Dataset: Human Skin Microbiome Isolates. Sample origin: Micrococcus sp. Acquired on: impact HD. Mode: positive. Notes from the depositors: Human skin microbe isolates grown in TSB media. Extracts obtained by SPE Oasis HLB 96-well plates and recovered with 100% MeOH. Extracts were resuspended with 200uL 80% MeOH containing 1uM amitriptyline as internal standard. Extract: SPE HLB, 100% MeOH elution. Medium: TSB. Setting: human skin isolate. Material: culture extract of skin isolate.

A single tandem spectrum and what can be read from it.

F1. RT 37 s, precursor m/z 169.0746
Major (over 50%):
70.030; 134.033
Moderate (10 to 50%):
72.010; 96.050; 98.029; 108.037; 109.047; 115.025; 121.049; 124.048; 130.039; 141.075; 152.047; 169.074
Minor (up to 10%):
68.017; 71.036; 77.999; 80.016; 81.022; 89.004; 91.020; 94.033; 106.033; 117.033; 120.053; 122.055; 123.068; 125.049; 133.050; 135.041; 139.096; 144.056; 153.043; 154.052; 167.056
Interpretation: Mass differences fit NH3 to 152.047. No formula scored well. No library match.
